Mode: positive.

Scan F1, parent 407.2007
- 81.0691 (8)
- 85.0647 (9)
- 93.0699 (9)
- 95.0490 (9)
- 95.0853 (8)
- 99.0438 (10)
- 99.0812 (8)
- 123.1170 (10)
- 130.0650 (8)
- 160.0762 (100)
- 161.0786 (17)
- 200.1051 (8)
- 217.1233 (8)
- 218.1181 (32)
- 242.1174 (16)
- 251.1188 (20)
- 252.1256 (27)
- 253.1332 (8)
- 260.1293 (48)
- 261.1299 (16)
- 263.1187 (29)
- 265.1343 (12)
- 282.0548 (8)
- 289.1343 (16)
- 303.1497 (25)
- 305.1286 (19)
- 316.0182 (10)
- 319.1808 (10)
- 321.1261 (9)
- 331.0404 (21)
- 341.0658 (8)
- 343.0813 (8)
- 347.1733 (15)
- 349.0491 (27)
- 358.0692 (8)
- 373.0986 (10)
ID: Ion formula probably C24H27N2O4+. Retention time: 1883 s.
Peak assignments: 81.0691 = C6H9+; 85.0647 = C5H9O+; 93.0699 = C7H9+; 95.0490 = C6H7O+; 95.0853 = C7H11+; 99.0438 = C5H7O2+; 99.0812 = C6H11O+; 123.1170 = C9H15+; 130.0650 = C9H8N+; 160.0762 = C10H10NO+; 217.1233 = C14H17O2+; 218.1181 = C13H16NO2+; 242.1174 = C15H16NO2+; 251.1188 = C16H15N2O+; 252.1256 = C16H16N2O+•; 253.1332 = C16H17N2O+; 260.1293 = C15H18NO3+; 263.1187 = C17H15N2O+; 265.1343 = C17H17N2O+; 289.1343 = C19H17N2O+; 303.1497 = C20H19N2O+; 305.1286 = C19H17N2O2+; 319.1808 = C21H23N2O+ (loss of C3H4O3); 347.1733 = C22H23N2O2+ (loss of C2H4O2)

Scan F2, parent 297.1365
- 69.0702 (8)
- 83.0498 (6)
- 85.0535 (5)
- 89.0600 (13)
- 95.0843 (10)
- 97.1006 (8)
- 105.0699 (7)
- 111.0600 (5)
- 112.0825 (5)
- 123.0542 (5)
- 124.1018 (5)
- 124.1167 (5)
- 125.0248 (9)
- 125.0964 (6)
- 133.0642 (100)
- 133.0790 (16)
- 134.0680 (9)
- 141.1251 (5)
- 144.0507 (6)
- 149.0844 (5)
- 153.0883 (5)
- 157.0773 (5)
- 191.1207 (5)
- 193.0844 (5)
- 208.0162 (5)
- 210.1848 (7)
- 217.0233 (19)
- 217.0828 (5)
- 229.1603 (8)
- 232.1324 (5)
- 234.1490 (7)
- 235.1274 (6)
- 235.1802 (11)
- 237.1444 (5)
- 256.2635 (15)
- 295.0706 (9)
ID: Fragments with one fitting formula: 105.0699 C8H9+, 97.1006 C7H13+, 89.0600 C4H9O2+, 83.0498 C5H7O+, 69.0702 C5H9+. Retention time: 1881 s.

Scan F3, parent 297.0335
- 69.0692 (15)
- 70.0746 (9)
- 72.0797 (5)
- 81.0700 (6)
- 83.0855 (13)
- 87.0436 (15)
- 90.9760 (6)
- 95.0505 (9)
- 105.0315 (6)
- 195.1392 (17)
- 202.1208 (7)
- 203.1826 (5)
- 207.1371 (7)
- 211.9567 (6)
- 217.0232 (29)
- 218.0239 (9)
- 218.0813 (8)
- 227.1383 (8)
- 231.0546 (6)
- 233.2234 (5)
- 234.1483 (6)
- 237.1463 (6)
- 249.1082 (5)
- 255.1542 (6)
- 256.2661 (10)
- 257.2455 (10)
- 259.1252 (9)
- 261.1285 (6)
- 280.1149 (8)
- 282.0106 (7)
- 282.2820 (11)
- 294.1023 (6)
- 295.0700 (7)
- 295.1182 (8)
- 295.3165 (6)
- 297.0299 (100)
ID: Composition C13H10N2NaO3S+; not identified further. Another ion of the same compound would help confirm this. Retention time: 1815 s.

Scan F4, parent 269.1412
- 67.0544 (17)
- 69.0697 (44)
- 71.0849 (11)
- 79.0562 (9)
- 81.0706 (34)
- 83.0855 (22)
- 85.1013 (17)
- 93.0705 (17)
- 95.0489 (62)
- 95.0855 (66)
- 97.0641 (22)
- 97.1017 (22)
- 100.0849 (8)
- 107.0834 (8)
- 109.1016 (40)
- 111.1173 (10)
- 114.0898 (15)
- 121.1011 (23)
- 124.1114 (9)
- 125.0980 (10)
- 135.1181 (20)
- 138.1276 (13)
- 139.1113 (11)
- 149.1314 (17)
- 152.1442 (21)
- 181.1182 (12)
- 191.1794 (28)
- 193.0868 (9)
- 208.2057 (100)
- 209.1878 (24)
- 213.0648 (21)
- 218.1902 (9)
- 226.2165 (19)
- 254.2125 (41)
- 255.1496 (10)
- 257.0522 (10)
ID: Fragments with one fitting formula: 152.1442 C10H18N+, 138.1276 C9H16N+, 135.1181 C10H15+, 121.1011 C9H13+, 111.1173 C8H15+, 109.1016 C8H13+, 97.1017 C7H13+, 95.0855 C7H11+, 93.0705 C7H9+, 85.1013 C6H13+, 83.0855 C6H11+, 81.0706 C6H9+, 71.0849 C5H11+, 69.0697 C5H9+, 67.0544 C5H7+. Retention time: 1830 s.

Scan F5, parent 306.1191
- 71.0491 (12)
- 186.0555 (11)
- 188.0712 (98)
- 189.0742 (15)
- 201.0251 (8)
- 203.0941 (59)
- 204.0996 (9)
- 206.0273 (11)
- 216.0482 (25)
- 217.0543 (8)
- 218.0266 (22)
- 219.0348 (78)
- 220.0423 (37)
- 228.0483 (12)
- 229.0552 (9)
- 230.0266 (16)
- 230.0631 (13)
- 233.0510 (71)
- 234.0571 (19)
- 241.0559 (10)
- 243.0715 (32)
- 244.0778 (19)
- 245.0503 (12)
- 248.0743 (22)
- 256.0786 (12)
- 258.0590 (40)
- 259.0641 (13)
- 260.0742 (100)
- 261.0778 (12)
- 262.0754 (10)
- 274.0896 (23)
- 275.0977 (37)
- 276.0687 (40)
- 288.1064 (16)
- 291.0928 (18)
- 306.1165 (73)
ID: Likely formula C16H19NO3S ([M+H]+, ion C16H20NO3S+). Retention time: 1832 s.
Peak assignments: 71.0491 = C4H7O+; 186.0555 = C11H8NO2+; 188.0712 = C11H10NO2+; 203.0941 = C12H13NO2+•; 206.0273 = C10H8NO2S+; 216.0482 = C12H10NOS+ (loss of C4H10O2); 218.0266 = C11H8NO2S+ (loss of C5H12O); 219.0348 = C11H9NO2S+•; 220.0423 = C11H10NO2S+ (loss of C5H10O); 228.0483 = C13H10NOS+ (loss of C3H10O2); 230.0631 = C13H12NOS+ (loss of C3H8O2); 233.0510 = C12H11NO2S+•; 241.0559 = C14H11NOS+•; 243.0715 = C14H13NOS+•; 244.0778 = C14H14NOS+ (loss of C2H6O2); 245.0503 = C13H11NO2S+•; 248.0743 = C13H14NO2S+ (loss of C3H6O); 256.0786 = C15H14NOS+ (loss of CH6O2); 258.0590 = C14H12NO2S+ (loss of C2H8O); 260.0742 = C14H14NO2S+ (loss of C2H6O); 274.0896 = C15H16NO2S+ (loss of CH4O); 275.0977 = C15H17NO2S+•; 276.0687 = C14H14NO3S+ (loss of C2H6); 288.1064 = C16H18NO2S+ (loss of H2O); 291.0928 = C15H17NO3S+•; 306.1165 = C16H20NO3S+ (precursor)

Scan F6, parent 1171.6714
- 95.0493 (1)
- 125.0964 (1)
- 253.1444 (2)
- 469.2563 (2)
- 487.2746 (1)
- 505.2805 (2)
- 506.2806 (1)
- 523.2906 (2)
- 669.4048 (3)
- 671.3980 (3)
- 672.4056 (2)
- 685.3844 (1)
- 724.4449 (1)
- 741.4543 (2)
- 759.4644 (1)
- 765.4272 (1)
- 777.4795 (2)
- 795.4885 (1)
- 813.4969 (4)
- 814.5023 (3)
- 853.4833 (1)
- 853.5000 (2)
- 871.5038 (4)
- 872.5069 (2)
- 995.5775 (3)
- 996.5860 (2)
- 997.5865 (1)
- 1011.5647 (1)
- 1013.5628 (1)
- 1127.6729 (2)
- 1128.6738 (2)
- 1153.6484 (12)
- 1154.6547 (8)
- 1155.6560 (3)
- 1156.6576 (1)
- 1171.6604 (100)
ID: Mass differences fit H2O to 1153.6484, CO2 to 1127.6729. Retention time: 1862 s.

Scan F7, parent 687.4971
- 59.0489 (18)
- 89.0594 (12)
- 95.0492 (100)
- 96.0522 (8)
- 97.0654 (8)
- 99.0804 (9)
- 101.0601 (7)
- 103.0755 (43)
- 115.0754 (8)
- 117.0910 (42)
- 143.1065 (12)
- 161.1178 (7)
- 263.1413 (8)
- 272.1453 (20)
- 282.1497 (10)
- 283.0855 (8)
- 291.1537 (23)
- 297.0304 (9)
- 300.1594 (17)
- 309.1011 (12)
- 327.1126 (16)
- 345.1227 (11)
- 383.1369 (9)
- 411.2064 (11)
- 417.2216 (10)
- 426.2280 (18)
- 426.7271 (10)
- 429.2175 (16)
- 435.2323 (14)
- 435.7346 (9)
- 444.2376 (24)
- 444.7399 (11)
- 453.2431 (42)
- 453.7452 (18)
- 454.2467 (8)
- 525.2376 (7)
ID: Fragments with one fitting formula: 161.1178 C8H17O3+, 97.0654 C6H9O+, 89.0594 C4H9O2+, 59.0489 C3H7O+. Retention time: 1816 s.

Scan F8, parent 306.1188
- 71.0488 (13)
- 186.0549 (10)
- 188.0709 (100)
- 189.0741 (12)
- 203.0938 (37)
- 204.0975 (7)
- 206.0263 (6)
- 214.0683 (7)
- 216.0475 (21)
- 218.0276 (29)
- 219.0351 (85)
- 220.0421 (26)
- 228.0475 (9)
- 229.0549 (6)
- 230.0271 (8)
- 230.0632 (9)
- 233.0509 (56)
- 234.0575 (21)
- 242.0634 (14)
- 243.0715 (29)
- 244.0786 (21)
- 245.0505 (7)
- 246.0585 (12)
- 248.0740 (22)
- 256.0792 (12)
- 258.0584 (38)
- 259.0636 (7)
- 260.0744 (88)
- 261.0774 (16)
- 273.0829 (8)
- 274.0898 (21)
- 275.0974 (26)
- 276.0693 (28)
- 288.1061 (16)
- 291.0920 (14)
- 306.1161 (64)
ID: Likely formula C16H19NO3S ([M+H]+, ion C16H20NO3S+). Retention time: 1835 s.
Peak assignments: 71.0488 = C4H7O+; 186.0549 = C11H8NO2+; 188.0709 = C11H10NO2+; 203.0938 = C12H13NO2+•; 206.0263 = C10H8NO2S+; 214.0683 = C13H12NS+ (loss of C3H8O3); 216.0475 = C12H10NOS+ (loss of C4H10O2); 218.0276 = C11H8NO2S+ (loss of C5H12O); 219.0351 = C11H9NO2S+•; 220.0421 = C11H10NO2S+ (loss of C5H10O); 228.0475 = C13H10NOS+ (loss of C3H10O2); 230.0632 = C13H12NOS+ (loss of C3H8O2); 233.0509 = C12H11NO2S+•; 234.0575 = C12H12NO2S+ (loss of C4H8O); 242.0634 = C14H12NOS+ (loss of C2H8O2); 243.0715 = C14H13NOS+•; 244.0786 = C14H14NOS+ (loss of C2H6O2); 246.0585 = C13H12NO2S+ (loss of C3H8O); 248.0740 = C13H14NO2S+ (loss of C3H6O); 256.0792 = C15H14NOS+ (loss of CH6O2); 258.0584 = C14H12NO2S+ (loss of C2H8O); 260.0744 = C14H14NO2S+ (loss of C2H6O); 274.0898 = C15H16NO2S+ (loss of CH4O); 275.0974 = C15H17NO2S+•; 276.0693 = C14H14NO3S+ (loss of C2H6); 288.1061 = C16H18NO2S+ (loss of H2O); 291.0920 = C15H17NO3S+•; 306.1161 = C16H20NO3S+ (precursor)

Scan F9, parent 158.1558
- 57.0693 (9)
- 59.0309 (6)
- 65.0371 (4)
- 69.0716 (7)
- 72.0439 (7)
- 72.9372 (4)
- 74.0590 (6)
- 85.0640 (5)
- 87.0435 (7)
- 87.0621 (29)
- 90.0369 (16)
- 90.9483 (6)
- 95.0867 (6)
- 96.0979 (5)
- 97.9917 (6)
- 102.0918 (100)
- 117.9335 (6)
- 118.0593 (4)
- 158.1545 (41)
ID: Likely formula C9H19NO ([M+H]+, ion C9H20NO+). Retention time: 1817 s.
Peak assignments: 57.0693 = C4H9+; 72.0439 = C3H6NO+ (loss of C6H14); 74.0590 = C3H8NO+ (loss of C6H12); 85.0640 = C5H9O+ (loss of C4H11N); 95.0867 = C7H11+ (loss of C2H9NO); 102.0918 = C5H12NO+ (loss of C4H8); 158.1545 = C9H20NO+ (precursor)

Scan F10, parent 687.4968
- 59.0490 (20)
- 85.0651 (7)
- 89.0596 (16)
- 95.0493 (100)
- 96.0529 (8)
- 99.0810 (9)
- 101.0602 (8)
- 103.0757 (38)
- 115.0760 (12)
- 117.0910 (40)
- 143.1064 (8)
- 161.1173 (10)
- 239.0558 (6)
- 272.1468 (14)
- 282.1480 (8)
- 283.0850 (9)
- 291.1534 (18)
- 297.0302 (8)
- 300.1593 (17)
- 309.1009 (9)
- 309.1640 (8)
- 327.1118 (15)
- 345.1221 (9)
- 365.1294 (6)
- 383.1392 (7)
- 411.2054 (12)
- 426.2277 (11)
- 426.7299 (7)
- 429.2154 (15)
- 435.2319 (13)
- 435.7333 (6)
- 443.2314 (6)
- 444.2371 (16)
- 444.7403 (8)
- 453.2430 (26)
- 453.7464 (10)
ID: Fragments with one fitting formula: 115.0760 C6H11O2+, 99.0810 C6H11O+, 89.0596 C4H9O2+, 59.0490 C3H7O+. Often a marker: 89.0596 (polyethylene glycol unit); isomers are possible. Retention time: 1817 s.

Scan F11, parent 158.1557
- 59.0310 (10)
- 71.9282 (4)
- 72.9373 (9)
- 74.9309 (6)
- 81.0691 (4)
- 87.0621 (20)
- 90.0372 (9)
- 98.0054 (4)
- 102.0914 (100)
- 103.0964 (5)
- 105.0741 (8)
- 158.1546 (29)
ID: Likely formula C9H19NO ([M+H]+, ion C9H20NO+). Retention time: 1818 s.
Peak assignments: 81.0691 = C6H9+ (loss of C3H11NO); 102.0914 = C5H12NO+ (loss of C4H8); 158.1546 = C9H20NO+ (precursor)

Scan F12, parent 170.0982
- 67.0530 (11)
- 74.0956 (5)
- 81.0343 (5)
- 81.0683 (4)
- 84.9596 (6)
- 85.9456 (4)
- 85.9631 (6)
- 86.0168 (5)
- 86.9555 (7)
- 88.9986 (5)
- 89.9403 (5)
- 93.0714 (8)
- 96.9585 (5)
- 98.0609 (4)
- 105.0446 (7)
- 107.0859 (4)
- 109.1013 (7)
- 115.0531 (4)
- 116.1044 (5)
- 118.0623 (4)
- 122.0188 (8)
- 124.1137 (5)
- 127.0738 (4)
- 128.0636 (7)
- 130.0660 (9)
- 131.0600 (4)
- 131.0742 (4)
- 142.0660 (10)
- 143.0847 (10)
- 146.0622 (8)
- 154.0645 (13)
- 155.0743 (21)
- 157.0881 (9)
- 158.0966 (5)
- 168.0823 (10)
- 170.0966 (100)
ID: Ion formula probably C12H12N+. This scan alone may not settle the call. Retention time: 1857 s.

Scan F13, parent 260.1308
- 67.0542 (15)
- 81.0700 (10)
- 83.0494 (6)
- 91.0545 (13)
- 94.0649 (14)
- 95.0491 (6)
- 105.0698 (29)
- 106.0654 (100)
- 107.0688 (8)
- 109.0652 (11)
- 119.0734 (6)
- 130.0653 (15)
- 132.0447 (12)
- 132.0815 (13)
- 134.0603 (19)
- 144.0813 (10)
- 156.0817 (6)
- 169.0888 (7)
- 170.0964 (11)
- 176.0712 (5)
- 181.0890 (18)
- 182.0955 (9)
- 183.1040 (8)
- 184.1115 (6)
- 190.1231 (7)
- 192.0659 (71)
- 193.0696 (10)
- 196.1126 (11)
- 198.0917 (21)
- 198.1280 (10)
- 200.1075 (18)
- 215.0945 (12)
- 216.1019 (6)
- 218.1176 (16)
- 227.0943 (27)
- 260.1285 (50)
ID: Likely formula C15H17NO3 ([M+H]+, ion C15H18NO3+). Retention time: 1854 s.
Peak assignments: 67.0542 = C5H7+; 81.0700 = C6H9+; 83.0494 = C5H7O+; 91.0545 = C7H7+; 94.0649 = C6H8N+; 95.0491 = C6H7O+; 105.0698 = C8H9+; 106.0654 = C7H8N+; 109.0652 = C7H9O+; 130.0653 = C9H8N+; 132.0447 = C8H6NO+; 132.0815 = C9H10N+; 134.0603 = C8H8NO+; 144.0813 = C10H10N+; 156.0817 = C11H10N+; 170.0964 = C12H12N+ (loss of C3H6O3); 176.0712 = C10H10NO2+ (loss of C5H8O); 181.0890 = C13H11N+•; 182.0955 = C13H12N+ (loss of C2H6O3); 184.1115 = C13H14N+ (loss of C2H4O3); 190.1231 = C12H16NO+ (loss of C3H2O2); 192.0659 = C10H10NO3+ (loss of C5H8); 196.1126 = C14H14N+ (loss of CH2O2 + H2O); 198.0917 = C13H12NO+ (loss of C2H6O2); 198.1280 = C14H16N+ (loss of CH2O3); 200.1075 = C13H14NO+ (loss of C2H4O2); 215.0945 = C13H13NO2+•; 216.1019 = C13H14NO2+ (loss of C2H4O); 218.1176 = C13H16NO2+ (loss of C2H2O); 227.0943 = C14H13NO2+•; 260.1285 = C15H18NO3+ (precursor)

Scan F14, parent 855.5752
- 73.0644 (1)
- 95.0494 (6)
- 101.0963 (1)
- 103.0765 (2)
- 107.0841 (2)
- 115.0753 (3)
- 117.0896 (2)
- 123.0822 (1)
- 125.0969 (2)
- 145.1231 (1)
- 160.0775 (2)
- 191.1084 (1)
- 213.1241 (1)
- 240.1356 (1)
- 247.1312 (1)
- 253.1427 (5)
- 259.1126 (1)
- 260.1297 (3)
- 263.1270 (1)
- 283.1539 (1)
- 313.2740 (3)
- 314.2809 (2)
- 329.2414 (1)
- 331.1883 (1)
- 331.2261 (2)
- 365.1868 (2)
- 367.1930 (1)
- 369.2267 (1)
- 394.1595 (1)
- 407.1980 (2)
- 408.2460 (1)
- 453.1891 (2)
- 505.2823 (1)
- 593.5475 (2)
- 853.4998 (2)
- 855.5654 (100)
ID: Fragments with one fitting formula: 145.1231 C8H17O2+, 125.0969 C8H13O+, 103.0765 C5H11O2+. Retention time: 1885 s.

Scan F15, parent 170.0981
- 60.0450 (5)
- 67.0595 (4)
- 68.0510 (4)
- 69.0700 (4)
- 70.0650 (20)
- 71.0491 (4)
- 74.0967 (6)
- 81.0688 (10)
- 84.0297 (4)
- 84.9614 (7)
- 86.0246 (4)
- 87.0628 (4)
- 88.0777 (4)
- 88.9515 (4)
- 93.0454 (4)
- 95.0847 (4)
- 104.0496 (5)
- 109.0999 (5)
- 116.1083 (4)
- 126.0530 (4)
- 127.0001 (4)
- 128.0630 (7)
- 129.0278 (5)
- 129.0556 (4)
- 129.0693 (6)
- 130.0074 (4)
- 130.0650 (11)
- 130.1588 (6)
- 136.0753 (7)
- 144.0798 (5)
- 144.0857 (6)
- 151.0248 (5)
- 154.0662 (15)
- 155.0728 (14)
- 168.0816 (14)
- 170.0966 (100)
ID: Ion formula probably C12H12N+. Retention time: 1859 s.

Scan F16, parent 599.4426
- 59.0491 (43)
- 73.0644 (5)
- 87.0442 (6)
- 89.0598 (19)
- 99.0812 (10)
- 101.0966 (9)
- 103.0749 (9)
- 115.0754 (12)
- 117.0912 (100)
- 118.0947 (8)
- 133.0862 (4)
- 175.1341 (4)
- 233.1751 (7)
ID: Tentatively CC(O)COC(C)COC(C)COC(C)COC(C)COCC(C)OCC(C)OCC(C)OCC(C)OCC(C)O or a related isomer (C30H62O11, [M+H]+). Retention time: 1869 s.
Ranked candidates for C30H62O11 [M+H]+: PPG (10), CC(O)COC(C)COC(C)COC(C)COC(C)COC(C)COC(C)COC(C)COC(C)COC(C)CO 30%; CC(O)COC(C)COC(C)COC(C)COC(C)COCC(C)OCC(C)OCC(C)OCC(C)OCC(C)O 12%; OCCCOCCCOCCCOCCCOCCCOCCCOCCCOCCCOCCCOCCCO (in silico) 7%; none of these 51%
Peak assignments: 59.0491 = C3H7O+; 73.0644 = C4H9O+; 87.0442 = C4H7O2+; 89.0598 = C4H9O2+; 99.0812 = C6H11O+; 101.0966 = C6H13O+; 103.0749 = C5H11O2+; 115.0754 = C6H11O2+; 117.0912 = C6H13O2+; 133.0862 = C6H13O3+; 175.1341 = C9H19O3+; 233.1751 = C12H25O4+

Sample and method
Organism: Nocardia
Acquired on: maXis
Preparation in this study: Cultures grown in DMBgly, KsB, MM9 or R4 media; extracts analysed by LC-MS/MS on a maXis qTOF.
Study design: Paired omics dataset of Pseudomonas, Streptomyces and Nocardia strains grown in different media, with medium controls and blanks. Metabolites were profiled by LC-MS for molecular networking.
Sample metadata: medium: MM9; strain: IFM0406
Study: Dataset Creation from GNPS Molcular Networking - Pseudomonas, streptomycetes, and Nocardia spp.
